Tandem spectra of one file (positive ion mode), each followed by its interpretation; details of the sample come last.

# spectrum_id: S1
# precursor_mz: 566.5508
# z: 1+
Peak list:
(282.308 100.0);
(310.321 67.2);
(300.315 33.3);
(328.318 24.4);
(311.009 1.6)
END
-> Ion formula probably C36H72NO3+. A better scan would help confirm this. Much of the strong signal is not assigned to this ion. RT = 23.3 min

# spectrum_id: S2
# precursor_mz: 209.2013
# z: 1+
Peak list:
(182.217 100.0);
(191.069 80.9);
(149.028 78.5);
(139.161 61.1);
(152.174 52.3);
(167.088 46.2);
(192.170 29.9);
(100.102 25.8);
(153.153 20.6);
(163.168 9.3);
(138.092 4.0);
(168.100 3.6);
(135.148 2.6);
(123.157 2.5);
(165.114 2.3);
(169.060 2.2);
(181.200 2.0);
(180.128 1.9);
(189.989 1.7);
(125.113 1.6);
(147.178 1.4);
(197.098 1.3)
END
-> The ion is C13H25N2+. A better scan would help confirm this. Much of the strong signal is not assigned to this ion. RT = 23.4 min

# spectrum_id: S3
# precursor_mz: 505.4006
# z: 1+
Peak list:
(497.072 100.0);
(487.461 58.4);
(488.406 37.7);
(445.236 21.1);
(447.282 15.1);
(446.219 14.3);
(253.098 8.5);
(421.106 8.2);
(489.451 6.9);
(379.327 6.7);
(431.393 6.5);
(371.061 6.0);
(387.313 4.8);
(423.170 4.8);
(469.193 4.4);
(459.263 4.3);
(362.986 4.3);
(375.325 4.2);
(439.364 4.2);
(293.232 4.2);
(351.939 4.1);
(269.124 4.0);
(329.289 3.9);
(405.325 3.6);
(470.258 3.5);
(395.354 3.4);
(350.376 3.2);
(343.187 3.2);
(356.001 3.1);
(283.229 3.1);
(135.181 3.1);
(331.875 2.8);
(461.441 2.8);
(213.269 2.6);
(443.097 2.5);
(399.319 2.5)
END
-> Ion formula probably C30H53N2O4+. A better scan would help confirm this. Much of the strong signal is not assigned to this ion. RT = 24.2 min

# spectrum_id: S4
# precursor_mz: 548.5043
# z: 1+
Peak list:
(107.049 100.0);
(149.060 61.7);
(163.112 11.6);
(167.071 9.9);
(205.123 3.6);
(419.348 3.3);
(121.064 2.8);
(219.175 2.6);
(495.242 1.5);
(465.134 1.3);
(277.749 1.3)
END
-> Likely Irganox 1076, CCCCCCCCCCCCCCCCCCOC(=O)CCc1cc(C(C)(C)C)c(O)c(C(C)(C)C)c1 or a close isomer (C35H62O3, [M+NH4]+). Likely class: Fatty Acyls. (p = 0.82). RT = 23.2 min.
Annotated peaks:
- 107.049 C7H7O+
- 149.060 C9H9O2+
- 163.112 C11H15O+
- 167.071 C9H11O3+
Possible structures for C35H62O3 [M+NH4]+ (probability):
- Irganox 1076, CCCCCCCCCCCCCCCCCCOC(=O)CCc1cc(C(C)(C)C)c(O)c(C(C)(C)C)c1: 0.82
- other: 0.18

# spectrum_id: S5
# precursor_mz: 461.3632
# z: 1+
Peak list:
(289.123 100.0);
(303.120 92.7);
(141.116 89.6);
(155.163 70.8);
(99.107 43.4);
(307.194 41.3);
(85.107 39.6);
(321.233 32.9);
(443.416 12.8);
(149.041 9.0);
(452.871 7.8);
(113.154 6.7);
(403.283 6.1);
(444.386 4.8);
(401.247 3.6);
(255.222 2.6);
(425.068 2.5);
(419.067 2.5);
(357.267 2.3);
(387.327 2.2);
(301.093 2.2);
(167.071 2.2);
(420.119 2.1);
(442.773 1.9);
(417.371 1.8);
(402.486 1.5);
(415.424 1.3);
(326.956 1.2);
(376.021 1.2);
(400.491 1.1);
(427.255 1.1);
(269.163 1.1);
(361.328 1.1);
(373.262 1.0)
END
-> The ion is C29H49O4+. A better scan would help confirm this. Much of the strong signal is not assigned to this ion. RT = 24.3 min

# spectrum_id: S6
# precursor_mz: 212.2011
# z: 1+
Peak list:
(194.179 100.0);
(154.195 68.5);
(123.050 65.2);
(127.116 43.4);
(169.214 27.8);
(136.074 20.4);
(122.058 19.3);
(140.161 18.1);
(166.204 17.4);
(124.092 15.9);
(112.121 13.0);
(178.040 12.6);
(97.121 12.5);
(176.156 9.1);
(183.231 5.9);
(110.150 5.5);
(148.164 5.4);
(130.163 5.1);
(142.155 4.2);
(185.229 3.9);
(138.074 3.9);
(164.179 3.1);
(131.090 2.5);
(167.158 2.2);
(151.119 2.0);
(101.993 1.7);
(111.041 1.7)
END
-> Ion formula probably C13H26NO+. RT = 23.7 min

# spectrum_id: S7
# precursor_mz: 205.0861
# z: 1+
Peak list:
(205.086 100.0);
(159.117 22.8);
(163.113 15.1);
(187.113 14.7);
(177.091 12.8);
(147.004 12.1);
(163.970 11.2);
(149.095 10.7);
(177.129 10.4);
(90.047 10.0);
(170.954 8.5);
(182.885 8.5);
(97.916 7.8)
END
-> The ion is C12H13O3+. A better scan would help confirm this. RT = 24.2 min

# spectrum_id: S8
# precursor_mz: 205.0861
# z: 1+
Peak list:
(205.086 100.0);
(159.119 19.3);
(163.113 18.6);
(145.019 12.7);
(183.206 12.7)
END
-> The ion is C12H13O3+. A better scan would help confirm this. RT = 23.9 min

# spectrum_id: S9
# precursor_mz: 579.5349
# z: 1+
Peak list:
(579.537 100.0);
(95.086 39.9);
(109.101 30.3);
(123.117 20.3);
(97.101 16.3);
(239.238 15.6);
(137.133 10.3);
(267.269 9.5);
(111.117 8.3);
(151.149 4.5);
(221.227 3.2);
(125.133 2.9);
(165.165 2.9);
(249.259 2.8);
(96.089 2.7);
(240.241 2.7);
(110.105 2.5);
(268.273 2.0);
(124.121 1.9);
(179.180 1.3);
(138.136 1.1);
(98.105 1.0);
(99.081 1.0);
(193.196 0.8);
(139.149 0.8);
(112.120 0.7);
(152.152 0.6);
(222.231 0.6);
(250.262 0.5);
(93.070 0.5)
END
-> Ion formula probably C37H71O4+. RT = 24.0 min.
Annotated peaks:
- 95.086 C7H11+
- 97.101 C7H13+
- 109.101 C8H13+
- 111.117 C8H15+
- 123.117 C9H15+
- 125.133 C9H17+
- 137.133 C10H17+
- 151.149 C11H19+
- 165.165 C12H21+
- 221.227 C16H29+
- 239.238 C16H31O+
- 249.259 C18H33+
- 267.269 C18H35O+
- 579.537 precursor

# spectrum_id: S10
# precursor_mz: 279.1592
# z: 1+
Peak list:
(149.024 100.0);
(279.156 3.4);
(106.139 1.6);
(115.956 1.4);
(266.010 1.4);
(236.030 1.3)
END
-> Likely formula C16H22O4 ([M+H]+, ion C16H23O4+). Likely class: Benzene and substituted derivatives. (p = 0.83). RT = 23.5 min.
Annotated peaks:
- 149.024 C8H5O3+ loss of C8H18O
Possible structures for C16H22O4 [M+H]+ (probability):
- Dibutyl phthalate, CCCCOC(=O)c1ccccc1C(=O)OCCCC: 0.34
- Octyl hydrogen phthalate, CCCCCCCCOC(=O)c1ccccc1C(=O)O: 0.06
- Diisobutyl phthalate, CC(C)COC(=O)c1ccccc1C(=O)OCC(C)C: 0.06
- other: 0.54

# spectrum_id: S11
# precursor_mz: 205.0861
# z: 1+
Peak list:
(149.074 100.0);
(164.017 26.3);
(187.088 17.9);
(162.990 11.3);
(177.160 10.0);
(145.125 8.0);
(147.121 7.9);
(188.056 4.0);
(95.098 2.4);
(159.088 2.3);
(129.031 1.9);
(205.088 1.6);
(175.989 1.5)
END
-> Ion formula probably C12H13O3+. A better scan would help confirm this. Much of the strong signal is not assigned to this ion. RT = 24.2 min

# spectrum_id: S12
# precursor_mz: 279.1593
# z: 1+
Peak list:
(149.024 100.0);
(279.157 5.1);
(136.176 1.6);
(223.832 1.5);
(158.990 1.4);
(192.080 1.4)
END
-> Likely formula C16H22O4 ([M+H]+, ion C16H23O4+). Likely class: Benzene and substituted derivatives. (p = 0.84). RT = 24.2 min.
Annotated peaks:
- 149.024 C8H5O3+ loss of C8H18O
- 279.157 precursor
Possible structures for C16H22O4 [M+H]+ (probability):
- Dibutyl phthalate, CCCCOC(=O)c1ccccc1C(=O)OCCCC: 0.34
- Octyl hydrogen phthalate, CCCCCCCCOC(=O)c1ccccc1C(=O)O: 0.06
- Diisobutyl phthalate, CC(C)COC(=O)c1ccccc1C(=O)OCC(C)C: 0.06
- other: 0.54

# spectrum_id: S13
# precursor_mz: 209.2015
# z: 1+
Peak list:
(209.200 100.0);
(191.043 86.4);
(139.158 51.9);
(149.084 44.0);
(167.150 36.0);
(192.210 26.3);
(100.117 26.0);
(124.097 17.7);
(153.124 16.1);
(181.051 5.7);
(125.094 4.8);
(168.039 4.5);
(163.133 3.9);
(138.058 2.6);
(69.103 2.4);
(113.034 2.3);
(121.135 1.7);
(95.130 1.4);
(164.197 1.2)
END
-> The ion is C13H25N2+. A better scan would help confirm this. RT = 23.7 min

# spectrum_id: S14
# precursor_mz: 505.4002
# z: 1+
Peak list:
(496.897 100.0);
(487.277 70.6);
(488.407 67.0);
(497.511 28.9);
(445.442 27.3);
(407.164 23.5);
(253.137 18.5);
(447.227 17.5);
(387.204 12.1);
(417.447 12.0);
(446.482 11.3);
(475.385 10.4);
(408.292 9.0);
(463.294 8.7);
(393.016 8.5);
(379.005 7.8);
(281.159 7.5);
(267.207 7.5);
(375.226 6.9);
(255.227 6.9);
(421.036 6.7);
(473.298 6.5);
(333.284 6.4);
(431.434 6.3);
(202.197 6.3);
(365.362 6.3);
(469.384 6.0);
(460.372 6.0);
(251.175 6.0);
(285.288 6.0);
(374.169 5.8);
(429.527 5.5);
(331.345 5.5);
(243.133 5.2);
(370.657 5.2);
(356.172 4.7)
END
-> Ion formula probably C30H53N2O4+. A better scan would help confirm this. RT = 24.1 min

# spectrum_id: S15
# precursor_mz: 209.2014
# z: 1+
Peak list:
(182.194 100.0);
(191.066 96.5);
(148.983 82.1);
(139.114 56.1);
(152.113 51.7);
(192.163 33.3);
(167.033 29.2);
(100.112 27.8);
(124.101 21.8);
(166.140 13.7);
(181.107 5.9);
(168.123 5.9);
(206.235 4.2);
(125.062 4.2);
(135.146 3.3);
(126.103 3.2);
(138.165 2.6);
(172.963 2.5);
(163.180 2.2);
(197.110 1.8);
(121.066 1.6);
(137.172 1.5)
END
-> The ion is C13H25N2+. A better scan would help confirm this. RT = 23.9 min

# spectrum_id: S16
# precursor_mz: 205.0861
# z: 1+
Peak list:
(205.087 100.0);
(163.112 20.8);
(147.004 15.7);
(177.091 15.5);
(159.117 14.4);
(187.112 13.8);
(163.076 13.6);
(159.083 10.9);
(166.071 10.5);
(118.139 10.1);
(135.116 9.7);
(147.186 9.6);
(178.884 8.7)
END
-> The ion is C12H13O3+. A better scan would help confirm this. RT = 23.5 min

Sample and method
MS platform: LTQ Velos ETD
Run type: pooled QC
Method: LC-MS/MS lipidomics, positive mode
Data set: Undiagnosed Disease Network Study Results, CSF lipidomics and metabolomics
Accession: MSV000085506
